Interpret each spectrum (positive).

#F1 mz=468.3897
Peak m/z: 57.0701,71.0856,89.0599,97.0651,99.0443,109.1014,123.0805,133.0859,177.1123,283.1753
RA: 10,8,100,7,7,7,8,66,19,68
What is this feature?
Likely formula C24H50O7 ([M+NH4]+, ion C24H54NO7+). Class: Organooxygen compounds. It comes off at 9.9 min.
Ranked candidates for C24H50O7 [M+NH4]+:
- Hexaethylene glycol monododecyl ether, CCCCCCCCCCCCOCCOCCOCCOCCOCCOCCO: 0.38
- CCCCCCCCCCC(C)OCCOCCOCCOCCOCCOCCO (in silico): 0.05
- other: 0.57
Fragment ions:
- 283.1753 = C12H27O7+ loss of C12H27N
- 109.1014 = C8H13+
- 99.0443 = C5H7O2+
- 97.0651 = C6H9O+
- 71.0856 = C5H11+
- 57.0701 = C4H9+

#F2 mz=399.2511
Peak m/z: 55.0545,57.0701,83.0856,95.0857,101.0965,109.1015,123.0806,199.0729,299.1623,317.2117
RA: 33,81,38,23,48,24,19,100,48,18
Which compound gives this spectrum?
Tentatively Tri(butoxyethyl)phosphate, CCCCOCCOP(=O)(OCCOCCCC)OCCOCCCC (C18H39O7P, [M+H]+). It comes off at 9.9 min.
Ranked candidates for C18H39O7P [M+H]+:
- Tri(butoxyethyl)phosphate, CCCCOCCOP(=O)(OCCOCCCC)OCCOCCCC: 0.67
- other: 0.33
Fragment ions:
- 299.1623 = C12H28O6P+ loss of C6H12O
- 199.0729 = C6H16O5P+
- 109.1015 = C8H13+
- 101.0965 = C6H13O+
- 95.0857 = C7H11+
- 83.0856 = C6H11+
- 57.0701 = C4H9+
- 55.0545 = C4H7+

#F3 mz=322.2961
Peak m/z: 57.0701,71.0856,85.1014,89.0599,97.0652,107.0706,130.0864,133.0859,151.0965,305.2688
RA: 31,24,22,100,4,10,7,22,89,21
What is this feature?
Likely 2-[2-(2-undecoxyethoxy)ethoxy]ethanol, CCCCCCCCCCCOCCOCCOCCO or a close isomer (C17H36O4, [M+NH4]+). Class: Organooxygen compounds. It comes off at 10.0 min.
Ranked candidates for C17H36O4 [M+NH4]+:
- 2-[2-(2-undecoxyethoxy)ethoxy]ethanol, CCCCCCCCCCCOCCOCCOCCO: 0.71
- other: 0.29
Fragment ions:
- 305.2688 = C17H37O4+ loss of NH3
- 151.0965 = C6H15O4+ loss of C11H25N
- 107.0706 = C4H11O3+
- 97.0652 = C6H9O+
- 85.1014 = C6H13+
- 71.0856 = C5H11+
- 57.0701 = C4H9+

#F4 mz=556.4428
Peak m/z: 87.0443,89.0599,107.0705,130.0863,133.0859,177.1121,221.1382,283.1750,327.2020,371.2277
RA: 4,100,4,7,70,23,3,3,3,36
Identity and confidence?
Likely Octaethylene glycol monododecyl ether, CCCCCCCCCCCCOCCOCCOCCOCCOCCOCCOCCOCCO or a close isomer (C28H58O9, [M+NH4]+). Class: Organooxygen compounds. It comes off at 10.1 min.
Ranked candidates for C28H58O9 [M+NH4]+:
- Octaethylene glycol monododecyl ether, CCCCCCCCCCCCOCCOCCOCCOCCOCCOCCOCCOCCO: 0.74
- other: 0.26
Fragment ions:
- 371.2277 = C16H35O9+ loss of C12H27N
- 177.1121 = C8H17O4+
- 133.0859 = C6H13O3+
- 107.0705 = C4H11O3+
- 89.0599 = C4H9O2+

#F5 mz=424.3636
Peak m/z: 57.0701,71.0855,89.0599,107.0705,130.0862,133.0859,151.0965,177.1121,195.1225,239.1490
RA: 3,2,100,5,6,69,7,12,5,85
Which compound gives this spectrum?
Likely Laureth-5, CCCCCCCCCCCCOCCOCCOCCOCCOCCO or a close isomer (C22H46O6, [M+NH4]+). It comes off at 10.2 min.
Ranked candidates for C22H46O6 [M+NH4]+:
- Laureth-5, CCCCCCCCCCCCOCCOCCOCCOCCOCCO: 0.49
- CCCCCCCCCCC(C)OCCOCCOCCOCCOCCO: 0.17
- CCCCCCCCCC(CC)OCCOCCOCCOCCOCCO: 0.09
- CCCCCCCC(CCCC)OCCOCCOCCOCCOCCO: 0.04
- other: 0.21
Fragment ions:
- 239.1490 = C10H23O6+ loss of C12H27N
- 195.1225 = C8H19O5+
- 151.0965 = C6H15O4+
- 107.0705 = C4H11O3+

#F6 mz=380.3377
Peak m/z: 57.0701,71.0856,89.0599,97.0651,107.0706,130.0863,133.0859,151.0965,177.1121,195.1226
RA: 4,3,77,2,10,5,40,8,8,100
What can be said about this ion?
[M+NH4]+ of C20H42O5; a weak lead is 3,6,9,12-Tetraoxatetracosan-1-ol, CCCCCCCCCCCCOCCOCCOCCOCCO or something close to it. Class: Organooxygen compounds. It comes off at 10.2 min.
Ranked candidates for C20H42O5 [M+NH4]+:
- 3,6,9,12-Tetraoxatetracosan-1-ol, CCCCCCCCCCCCOCCOCCOCCOCCO: 0.69
- 2-[2-[2-(2-dodecan-2-yloxyethoxy)ethoxy]ethoxy]ethanol, CCCCCCCCCCC(C)OCCOCCOCCOCCO: 0.09
- 2-[2-[2-(2-dodecan-3-yloxyethoxy)ethoxy]ethoxy]ethanol, CCCCCCCCCC(CC)OCCOCCOCCOCCO: 0.06
- other: 0.16
Fragment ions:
- 195.1226 = C8H19O5+ loss of C12H27N
- 151.0965 = C6H15O4+
- 107.0706 = C4H11O3+

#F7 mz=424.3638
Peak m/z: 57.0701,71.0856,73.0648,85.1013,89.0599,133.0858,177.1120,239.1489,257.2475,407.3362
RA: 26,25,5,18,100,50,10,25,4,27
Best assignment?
Likely Laureth-5, CCCCCCCCCCCCOCCOCCOCCOCCOCCO or a close isomer (C22H46O6, [M+NH4]+). Class: Organooxygen compounds. It comes off at 10.3 min.
Ranked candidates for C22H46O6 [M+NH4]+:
- Laureth-5, CCCCCCCCCCCCOCCOCCOCCOCCOCCO: 0.81
- other: 0.19
Fragment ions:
- 407.3362 = C22H47O6+ loss of NH3
- 239.1489 = C10H23O6+ loss of C12H27N
- 85.1013 = C6H13+
- 73.0648 = C4H9O+
- 71.0856 = C5H11+
- 57.0701 = C4H9+

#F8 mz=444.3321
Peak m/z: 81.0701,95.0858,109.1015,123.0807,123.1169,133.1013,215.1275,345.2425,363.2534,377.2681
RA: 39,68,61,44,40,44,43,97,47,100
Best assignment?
Likely formula C24H42O6 ([M+NH4]+, ion C24H46NO6+). It comes off at 10.3 min.
Fragment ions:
- 377.2681 = C23H37O4+ loss of CH9NO2
- 363.2534 = C22H35O4+ loss of C2H11NO2
- 345.2425 = C22H33O3+ loss of C2H13NO3
- 215.1275 = C11H19O4+
- 133.1013 = C10H13+
- 123.1169 = C9H15+
- 109.1015 = C8H13+
- 95.0858 = C7H11+
- 81.0701 = C6H9+

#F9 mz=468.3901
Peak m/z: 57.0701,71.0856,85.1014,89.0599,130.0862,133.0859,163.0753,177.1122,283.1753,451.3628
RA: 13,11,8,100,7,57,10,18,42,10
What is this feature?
Likely formula C24H50O7 ([M+NH4]+, ion C24H54NO7+). Class: Organooxygen compounds. It comes off at 10.4 min.
Ranked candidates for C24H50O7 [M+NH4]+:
- Hexaethylene glycol monododecyl ether, CCCCCCCCCCCCOCCOCCOCCOCCOCCOCCO: 0.38
- CCCCCCCCCCC(C)OCCOCCOCCOCCOCCOCCO (in silico): 0.05
- other: 0.57
Fragment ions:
- 451.3628 = C24H51O7+ loss of NH3
- 283.1753 = C12H27O7+ loss of C12H27N
- 163.0753 = C10H11O2+
- 85.1014 = C6H13+
- 71.0856 = C5H11+
- 57.0701 = C4H9+

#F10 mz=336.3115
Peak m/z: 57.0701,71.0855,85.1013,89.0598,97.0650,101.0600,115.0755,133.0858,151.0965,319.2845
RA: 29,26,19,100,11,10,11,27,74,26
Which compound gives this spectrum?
Likely Triethylene Glycol Monododecyl Ether, CCCCCCCCCCCCOCCOCCOCCO or a close isomer (C18H38O4, [M+NH4]+). Class: Organooxygen compounds. It comes off at 10.4 min.
Ranked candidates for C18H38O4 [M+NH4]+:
- Triethylene Glycol Monododecyl Ether, CCCCCCCCCCCCOCCOCCOCCO: 0.71
- 2-[2-(2-dodecan-2-yloxyethoxy)ethoxy]ethanol, CCCCCCCCCCC(C)OCCOCCOCCO: 0.05
- 2-[2-(2-dodecan-3-yloxyethoxy)ethoxy]ethanol, CCCCCCCCCC(CC)OCCOCCOCCO: 0.04
- other: 0.20
Fragment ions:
- 319.2845 = C18H39O4+ loss of NH3
- 151.0965 = C6H15O4+ loss of C12H27N
- 115.0755 = C6H11O2+
- 101.0600 = C5H9O2+
- 97.0650 = C6H9O+
- 85.1013 = C6H13+
- 71.0855 = C5H11+
- 57.0701 = C4H9+

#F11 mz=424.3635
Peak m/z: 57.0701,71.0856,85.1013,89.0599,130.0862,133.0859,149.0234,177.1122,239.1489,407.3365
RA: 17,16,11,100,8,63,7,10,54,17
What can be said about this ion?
Likely Laureth-5, CCCCCCCCCCCCOCCOCCOCCOCCOCCO or a close isomer (C22H46O6, [M+NH4]+). Class: Organooxygen compounds. It comes off at 10.4 min.
Ranked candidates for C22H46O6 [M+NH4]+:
- Laureth-5, CCCCCCCCCCCCOCCOCCOCCOCCOCCO: 0.78
- other: 0.22
Fragment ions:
- 407.3365 = C22H47O6+ loss of NH3
- 239.1489 = C10H23O6+ loss of C12H27N
- 85.1013 = C6H13+
- 71.0856 = C5H11+
- 57.0701 = C4H9+

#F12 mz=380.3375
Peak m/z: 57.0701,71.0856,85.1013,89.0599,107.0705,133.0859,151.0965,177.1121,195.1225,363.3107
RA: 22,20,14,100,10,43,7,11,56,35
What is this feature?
[M+NH4]+ of C20H42O5; a weak lead is 3,6,9,12-Tetraoxatetracosan-1-ol, CCCCCCCCCCCCOCCOCCOCCOCCO or something close to it. Class: Organooxygen compounds. It comes off at 10.4 min.
Ranked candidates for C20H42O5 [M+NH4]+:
- 3,6,9,12-Tetraoxatetracosan-1-ol, CCCCCCCCCCCCOCCOCCOCCOCCO: 0.69
- 2-[2-[2-[2-(3-methylundecoxy)ethoxy]ethoxy]ethoxy]ethanol, CCCCCCCCC(C)CCOCCOCCOCCOCCO: 0.06
- other: 0.25
Fragment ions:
- 363.3107 = C20H43O5+ loss of NH3
- 195.1225 = C8H19O5+ loss of C12H27N
- 151.0965 = C6H15O4+
- 107.0705 = C4H11O3+
- 85.1013 = C6H13+
- 71.0856 = C5H11+
- 57.0701 = C4H9+

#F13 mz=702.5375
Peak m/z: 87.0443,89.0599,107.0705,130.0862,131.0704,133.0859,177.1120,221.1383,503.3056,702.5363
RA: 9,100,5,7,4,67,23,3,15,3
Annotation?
Likely formula C35H72O12 ([M+NH4]+, ion C35H76NO12+). Class: Organooxygen compounds. It comes off at 10.4 min.
Ranked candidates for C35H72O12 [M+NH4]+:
- CCCCCCCCCCCCCOCCOCCOCCOCCOCCOCCOCCOCCOCCOCCOCCO: 0.46
- CC(C)CCCCCCCCCCOCCOCCOCCOCCOCCOCCOCCOCCOCCOCCOCCO: 0.04
- other: 0.50
Fragment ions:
- 702.5363 = C35H76NO12+ precursor
- 503.3056 = C22H47O12+ loss of C13H29N
- 177.1120 = C8H17O4+
- 133.0859 = C6H13O3+
- 107.0705 = C4H11O3+
- 89.0599 = C4H9O2+
- 87.0443 = C4H7O2+

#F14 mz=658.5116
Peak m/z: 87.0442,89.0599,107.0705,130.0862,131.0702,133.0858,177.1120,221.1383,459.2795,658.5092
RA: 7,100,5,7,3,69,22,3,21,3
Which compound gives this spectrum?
Likely formula C33H68O11 ([M+NH4]+, ion C33H72NO11+). Class: Organooxygen compounds. It comes off at 10.4 min.
Ranked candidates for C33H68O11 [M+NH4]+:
- C13-Alcohol-10-ethoxylate, CCCCCCCCCCCCCOCCOCCOCCOCCOCCOCCOCCOCCOCCOCCO: 0.23
- CCCCCCCCCCCC(C)OCCOCCOCCOCCOCCOCCOCCOCCOCCOCCO: 0.20
- CC(C)CCCCCCCCCCOCCOCCOCCOCCOCCOCCOCCOCCOCCOCCO: 0.05
- other: 0.52
Fragment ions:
- 658.5092 = C33H72NO11+ precursor
- 459.2795 = C20H43O11+ loss of C13H29N
- 177.1120 = C8H17O4+
- 133.0858 = C6H13O3+
- 107.0705 = C4H11O3+
- 89.0599 = C4H9O2+
- 87.0442 = C4H7O2+

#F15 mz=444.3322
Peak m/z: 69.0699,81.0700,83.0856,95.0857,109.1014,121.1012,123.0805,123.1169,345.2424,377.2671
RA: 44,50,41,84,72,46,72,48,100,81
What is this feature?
Likely formula C24H42O6 ([M+NH4]+, ion C24H46NO6+). It comes off at 10.4 min.
Fragment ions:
- 345.2424 = C22H33O3+ loss of C2H13NO3
- 123.1169 = C9H15+
- 121.1012 = C9H13+
- 109.1014 = C8H13+
- 95.0857 = C7H11+
- 83.0856 = C6H11+
- 81.0700 = C6H9+
- 69.0699 = C5H9+

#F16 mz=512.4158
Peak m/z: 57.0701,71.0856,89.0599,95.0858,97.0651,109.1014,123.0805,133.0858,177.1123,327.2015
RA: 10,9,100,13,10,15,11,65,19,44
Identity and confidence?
[M+NH4]+ of C26H54O8; a weak lead is Dodecylheptaglycol, CCCCCCCCCCCCOCCOCCOCCOCCOCCOCCOCCO or something close to it. It comes off at 10.5 min.
Ranked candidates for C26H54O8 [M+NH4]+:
- Dodecylheptaglycol, CCCCCCCCCCCCOCCOCCOCCOCCOCCOCCOCCO: 0.64
- CCCCCCCC(CCCC)OCCOCCOCCOCCOCCOCCOCCO: 0.07
- other: 0.29
Fragment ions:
- 327.2015 = C14H31O8+ loss of C12H27N
- 177.1123 = C8H17O4+
- 133.0858 = C6H13O3+
- 109.1014 = C8H13+
- 97.0651 = C6H9O+
- 95.0858 = C7H11+
- 89.0599 = C4H9O2+
- 71.0856 = C5H11+
- 57.0701 = C4H9+

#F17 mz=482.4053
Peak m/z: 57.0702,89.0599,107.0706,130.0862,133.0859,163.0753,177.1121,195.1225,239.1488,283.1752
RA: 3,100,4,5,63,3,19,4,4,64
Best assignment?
Likely formula C25H52O7 ([M+NH4]+, ion C25H56NO7+). Class: Organooxygen compounds. It comes off at 10.6 min.
Ranked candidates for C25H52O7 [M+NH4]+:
- CCCCCCCCCCCCCOCCOCCOCCOCCOCCOCCO: 0.27
- CCCCCCCCCCCC(C)OCCOCCOCCOCCOCCOCCO (in silico): 0.08
- other: 0.65
Fragment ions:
- 283.1752 = C12H27O7+ loss of C13H29N
- 239.1488 = C10H23O6+
- 195.1225 = C8H19O5+

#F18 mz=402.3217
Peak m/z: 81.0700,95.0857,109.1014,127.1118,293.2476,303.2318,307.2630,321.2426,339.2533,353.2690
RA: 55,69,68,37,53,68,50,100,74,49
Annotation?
Likely formula C22H40O5 ([M+NH4]+, ion C22H44NO5+). It comes off at 10.6 min.
Fragment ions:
- 353.2690 = C21H37O4+ loss of CH7NO
- 339.2533 = C20H35O4+ loss of C2H9NO
- 321.2426 = C20H33O3+ loss of C2H11NO2
- 307.2630 = C20H35O2+ loss of C2H9NO3
- 303.2318 = C20H31O2+ loss of C2H13NO3
- 293.2476 = C19H33O2+ loss of C3H11NO3
- 127.1118 = C8H15O+
- 109.1014 = C8H13+
- 95.0857 = C7H11+
- 81.0700 = C6H9+

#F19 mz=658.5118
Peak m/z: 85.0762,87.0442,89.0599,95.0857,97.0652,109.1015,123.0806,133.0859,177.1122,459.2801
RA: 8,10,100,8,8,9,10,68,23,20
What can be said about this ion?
Likely formula C33H68O11 ([M+NH4]+, ion C33H72NO11+). Class: Organooxygen compounds. It comes off at 10.6 min.
Ranked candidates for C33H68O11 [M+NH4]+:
- C13-Alcohol-10-ethoxylate, CCCCCCCCCCCCCOCCOCCOCCOCCOCCOCCOCCOCCOCCOCCO: 0.22
- CCCCCCCCCCCC(C)OCCOCCOCCOCCOCCOCCOCCOCCOCCOCCO: 0.20
- CC(C)CCCCCCCCCCOCCOCCOCCOCCOCCOCCOCCOCCOCCOCCO: 0.05
- other: 0.53
Fragment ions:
- 459.2801 = C20H43O11+ loss of C13H29N
- 177.1122 = C8H17O4+
- 133.0859 = C6H13O3+
- 109.1015 = C8H13+
- 97.0652 = C6H9O+
- 95.0857 = C7H11+
- 89.0599 = C4H9O2+
- 87.0442 = C4H7O2+

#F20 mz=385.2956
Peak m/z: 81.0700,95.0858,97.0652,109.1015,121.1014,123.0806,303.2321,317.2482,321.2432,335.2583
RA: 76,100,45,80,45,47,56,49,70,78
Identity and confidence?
Ion formula probably C22H41O5+. It comes off at 10.6 min.
Fragment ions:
- 335.2583 = C21H35O3+ loss of CH6O2
- 321.2432 = C20H33O3+ loss of C2H8O2
- 317.2482 = C21H33O2+ loss of CH8O3
- 303.2321 = C20H31O2+ loss of C2H10O3
- 121.1014 = C9H13+
- 109.1015 = C8H13+
- 97.0652 = C6H9O+
- 95.0858 = C7H11+
- 81.0700 = C6H9+

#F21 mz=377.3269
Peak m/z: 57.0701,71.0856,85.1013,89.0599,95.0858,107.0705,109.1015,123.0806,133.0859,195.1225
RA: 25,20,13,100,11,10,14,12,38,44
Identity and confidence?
[M+H]+ of C21H44O5; a weak lead is 2-[2-[2-(2-tridecoxyethoxy)ethoxy]ethoxy]ethanol, CCCCCCCCCCCCCOCCOCCOCCOCCO or something close to it. Class: Organooxygen compounds. It comes off at 10.6 min.
Ranked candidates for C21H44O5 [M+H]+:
- 2-[2-[2-(2-tridecoxyethoxy)ethoxy]ethoxy]ethanol, CCCCCCCCCCCCCOCCOCCOCCOCCO: 0.55
- other: 0.45
Fragment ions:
- 195.1225 = C8H19O5+ loss of C13H26
- 109.1015 = C8H13+
- 107.0705 = C4H11O3+
- 95.0858 = C7H11+
- 85.1013 = C6H13+
- 71.0856 = C5H11+
- 57.0701 = C4H9+

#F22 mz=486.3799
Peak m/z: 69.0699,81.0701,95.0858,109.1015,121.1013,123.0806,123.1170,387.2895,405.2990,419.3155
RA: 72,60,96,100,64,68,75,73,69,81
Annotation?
Likely formula C27H48O6 ([M+NH4]+, ion C27H52NO6+). It comes off at 10.7 min.
Fragment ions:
- 419.3155 = C26H43O4+ loss of CH9NO2
- 405.2990 = C25H41O4+ loss of C2H11NO2
- 387.2895 = C25H39O3+ loss of C2H13NO3
- 123.1170 = C9H15+
- 121.1013 = C9H13+
- 109.1015 = C8H13+
- 95.0858 = C7H11+
- 81.0701 = C6H9+
- 69.0699 = C5H9+

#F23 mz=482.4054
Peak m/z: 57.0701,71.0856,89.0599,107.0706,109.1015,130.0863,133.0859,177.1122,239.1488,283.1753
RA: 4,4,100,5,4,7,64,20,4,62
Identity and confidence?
Likely formula C25H52O7 ([M+NH4]+, ion C25H56NO7+). Class: Organooxygen compounds. It comes off at 10.7 min.
Ranked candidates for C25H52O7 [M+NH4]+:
- CCCCCCCCCCCCCOCCOCCOCCOCCOCCOCCO: 0.28
- CCCCCCCCCCCC(C)OCCOCCOCCOCCOCCOCCO (in silico): 0.06
- other: 0.66
Fragment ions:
- 283.1753 = C12H27O7+ loss of C13H29N
- 239.1488 = C10H23O6+
- 109.1015 = C8H13+
- 107.0706 = C4H11O3+
- 71.0856 = C5H11+

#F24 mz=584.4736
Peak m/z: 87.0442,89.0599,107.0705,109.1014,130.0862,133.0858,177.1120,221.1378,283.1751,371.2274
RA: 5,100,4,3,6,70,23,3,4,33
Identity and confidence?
[M+NH4]+ of C30H62O9; a weak lead is CCCCCCCCCCCCCCOCCOCCOCCOCCOCCOCCOCCOCCO or something close to it. Class: Organooxygen compounds. It comes off at 10.8 min.
Ranked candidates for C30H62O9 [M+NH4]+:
- CCCCCCCCCCCCCCOCCOCCOCCOCCOCCOCCOCCOCCO: 0.59
- other: 0.41
Fragment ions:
- 371.2274 = C16H35O9+
- 177.1120 = C8H17O4+
- 133.0858 = C6H13O3+
- 107.0705 = C4H11O3+
- 89.0599 = C4H9O2+
- 87.0442 = C4H7O2+

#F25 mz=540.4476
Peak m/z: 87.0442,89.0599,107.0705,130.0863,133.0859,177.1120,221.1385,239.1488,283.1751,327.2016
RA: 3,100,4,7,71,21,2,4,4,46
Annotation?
[M+NH4]+ of C28H58O8; a weak lead is CCCCCCCCCCCCCCOCCOCCOCCOCCOCCOCCOCCO or something close to it. Class: Organooxygen compounds. It comes off at 10.8 min.
Ranked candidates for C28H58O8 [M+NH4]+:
- CCCCCCCCCCCCCCOCCOCCOCCOCCOCCOCCOCCO: 0.60
- other: 0.40
Fragment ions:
- 327.2016 = C14H31O8+
- 239.1488 = C10H23O6+
- 107.0705 = C4H11O3+

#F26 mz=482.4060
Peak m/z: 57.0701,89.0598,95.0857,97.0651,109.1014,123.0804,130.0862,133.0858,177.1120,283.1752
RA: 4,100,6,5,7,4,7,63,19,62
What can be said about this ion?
Likely formula C25H52O7 ([M+NH4]+, ion C25H56NO7+). Class: Organooxygen compounds. It comes off at 10.8 min.
Ranked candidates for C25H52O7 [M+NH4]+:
- CCCCCCCCCCCCCOCCOCCOCCOCCOCCOCCO: 0.28
- CCCCCCCCCCCC(C)OCCOCCOCCOCCOCCOCCO (in silico): 0.06
- other: 0.66
Fragment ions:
- 283.1752 = C12H27O7+ loss of C13H29N
- 109.1014 = C8H13+
- 97.0651 = C6H9O+
- 95.0857 = C7H11+
- 57.0701 = C4H9+

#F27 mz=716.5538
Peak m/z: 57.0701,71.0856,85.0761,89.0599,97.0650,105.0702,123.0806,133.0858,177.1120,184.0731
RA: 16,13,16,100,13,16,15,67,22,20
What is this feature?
Likely formula C36H74O12 ([M+NH4]+, ion C36H78NO12+). It comes off at 10.9 min.
Ranked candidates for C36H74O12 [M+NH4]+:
- CCCCCCCCCCCCCCOCCOCCOCCOCCOCCOCCOCCOCCOCCOCCOCCO: 0.37
- CCCCCCCCCCCCOCC(CC)OCCOCCOCCOCCOCCOCCOCCOCCOCCOCCO: 0.07
- CCCCCCCCOCCOCCOCCOCCOCCOCCOCCOCCOCCOCCOCCOCCCCCC: 0.03
- other: 0.53
Fragment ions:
- 184.0731 = C9H12O4+•
- 177.1120 = C8H17O4+
- 133.0858 = C6H13O3+
- 105.0702 = C8H9+
- 97.0650 = C6H9O+
- 89.0599 = C4H9O2+
- 71.0856 = C5H11+
- 57.0701 = C4H9+

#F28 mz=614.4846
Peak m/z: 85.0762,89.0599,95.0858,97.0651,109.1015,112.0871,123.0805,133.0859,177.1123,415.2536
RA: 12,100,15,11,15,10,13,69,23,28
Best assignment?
Likely formula C31H64O10 ([M+NH4]+, ion C31H68NO10+). Class: Organooxygen compounds. It comes off at 10.9 min.
Ranked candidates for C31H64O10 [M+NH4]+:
- CCCCCCCCCCCCCOCCOCCOCCOCCOCCOCCOCCOCCOCCO: 0.20
- other: 0.80
Fragment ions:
- 415.2536 = C18H39O10+ loss of C13H29N
- 177.1123 = C8H17O4+
- 133.0859 = C6H13O3+
- 109.1015 = C8H13+
- 97.0651 = C6H9O+
- 95.0858 = C7H11+
- 89.0599 = C4H9O2+

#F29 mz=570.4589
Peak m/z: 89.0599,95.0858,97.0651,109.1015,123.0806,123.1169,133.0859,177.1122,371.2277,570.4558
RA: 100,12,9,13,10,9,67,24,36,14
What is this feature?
Likely formula C29H60O9 ([M+NH4]+, ion C29H64NO9+). A better scan would help confirm this. It comes off at 10.9 min.
Ranked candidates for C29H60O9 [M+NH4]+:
- CCCCCCCCCCCC(C)OCCOCCOCCOCCOCCOCCOCCOCCO: 0.21
- CCCCCCCCCCCCCOCCOCCOCCOCCOCCOCCOCCOCCO: 0.11
- CCCCCCCCCCC(CC)OCCOCCOCCOCCOCCOCCOCCOCCO (in silico): 0.03
- CCCCCCC(CCCCCC)OCCOCCOCCOCCOCCOCCOCCOCCO (in silico): 0.03
- other: 0.62
Fragment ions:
- 570.4558 = C29H64NO9+ precursor
- 371.2277 = C16H35O9+ loss of C13H29N
- 177.1122 = C8H17O4+
- 133.0859 = C6H13O3+
- 123.1169 = C9H15+
- 109.1015 = C8H13+
- 97.0651 = C6H9O+
- 95.0858 = C7H11+
- 89.0599 = C4H9O2+

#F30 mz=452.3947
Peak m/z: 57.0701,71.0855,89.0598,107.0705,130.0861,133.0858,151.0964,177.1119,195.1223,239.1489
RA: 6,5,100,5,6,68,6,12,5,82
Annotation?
Likely CCCCCCCCCCCCCCOCCOCCOCCOCCOCCO or a close isomer (C24H50O6, [M+NH4]+). Class: Organooxygen compounds. It comes off at 10.9 min.
Ranked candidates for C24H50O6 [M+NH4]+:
- CCCCCCCCCCCCCCOCCOCCOCCOCCOCCO: 0.74
- other: 0.26
Fragment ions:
- 239.1489 = C10H23O6+
- 195.1223 = C8H19O5+
- 151.0964 = C6H15O4+
- 107.0705 = C4H11O3+
- 71.0855 = C5H11+
- 57.0701 = C4H9+

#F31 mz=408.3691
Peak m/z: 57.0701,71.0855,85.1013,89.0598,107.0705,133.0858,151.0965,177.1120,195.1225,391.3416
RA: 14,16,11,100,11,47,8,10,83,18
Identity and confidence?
Likely formula C22H46O5 ([M+NH4]+, ion C22H50NO5+). Class: Organooxygen compounds. It comes off at 10.9 min.
Ranked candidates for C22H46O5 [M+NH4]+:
- 2-[2-[2-(2-tetradecoxyethoxy)ethoxy]ethoxy]ethanol, CCCCCCCCCCCCCCOCCOCCOCCOCCO: 0.30
- CCCCCCCCCCCCC(C)OCCOCCOCCOCCO (in silico): 0.03
- other: 0.67
Fragment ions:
- 391.3416 = C22H47O5+ loss of NH3
- 195.1225 = C8H19O5+
- 151.0965 = C6H15O4+
- 107.0705 = C4H11O3+
- 85.1013 = C6H13+
- 71.0855 = C5H11+
- 57.0701 = C4H9+

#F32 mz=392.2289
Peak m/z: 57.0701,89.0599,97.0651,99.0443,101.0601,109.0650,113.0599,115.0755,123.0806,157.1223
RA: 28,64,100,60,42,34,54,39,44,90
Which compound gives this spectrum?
Ion formula probably C18H34NO8+. It comes off at 10.9 min.
Fragment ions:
- 157.1223 = C9H17O2+
- 115.0755 = C6H11O2+
- 113.0599 = C6H9O2+
- 109.0650 = C7H9O+
- 101.0601 = C5H9O2+
- 99.0443 = C5H7O2+
- 97.0651 = C6H9O+
- 89.0599 = C4H9O2+
- 57.0701 = C4H9+

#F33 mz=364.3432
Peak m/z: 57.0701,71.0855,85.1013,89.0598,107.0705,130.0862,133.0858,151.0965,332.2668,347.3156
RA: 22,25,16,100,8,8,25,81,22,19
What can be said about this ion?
[M+NH4]+ of C20H42O4; a weak lead is 2-[2-(2-tetradecoxyethoxy)ethoxy]ethanol, CCCCCCCCCCCCCCOCCOCCOCCO or something close to it. Class: Organooxygen compounds. It comes off at 11.0 min.
Ranked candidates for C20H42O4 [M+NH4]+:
- 2-[2-(2-tetradecoxyethoxy)ethoxy]ethanol, CCCCCCCCCCCCCCOCCOCCOCCO: 0.58
- other: 0.42
Fragment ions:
- 347.3156 = C20H43O4+ loss of NH3
- 151.0965 = C6H15O4+
- 107.0705 = C4H11O3+
- 85.1013 = C6H13+
- 71.0855 = C5H11+
- 57.0701 = C4H9+

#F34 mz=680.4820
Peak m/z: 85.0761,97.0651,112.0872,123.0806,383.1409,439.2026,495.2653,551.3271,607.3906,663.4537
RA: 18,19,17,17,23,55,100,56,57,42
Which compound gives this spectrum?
[M+NH4]+ of C42H63O4P; a weak lead is Tris(2,4-di-tert-butylphenyl)phosphate, CC(C)(C)c1ccc(OP(=O)(Oc2ccc(C(C)(C)C)cc2C(C)(C)C)Oc2ccc(C(C)(C)C)cc2C(C)(C)C)c(C(C)(C)C)c1 or something close to it. It comes off at 11.0 min.
Ranked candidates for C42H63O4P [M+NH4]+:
- Tris(2,4-di-tert-butylphenyl)phosphate, CC(C)(C)c1ccc(OP(=O)(Oc2ccc(C(C)(C)C)cc2C(C)(C)C)Oc2ccc(C(C)(C)C)cc2C(C)(C)C)c(C(C)(C)C)c1: 0.40
- other: 0.60
Fragment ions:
- 663.4537 = C42H64O4P+ loss of NH3
- 607.3906 = C38H56O4P+ loss of C4H11N
- 551.3271 = C34H48O4P+ loss of C8H19N
- 495.2653 = C30H40O4P+ loss of C12H27N
- 439.2026 = C26H32O4P+
- 383.1409 = C22H24O4P+
- 97.0651 = C6H9O+

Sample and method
Listed for the study as a whole: environmental samples, Synechococcus
MS platform: Q Exactive
Method: positive mode, Q Exactive, MS2 DDA
Material: marine DOM extract only
Study: DOM LCMS Interlab Ring Trial - Lab 2
Repository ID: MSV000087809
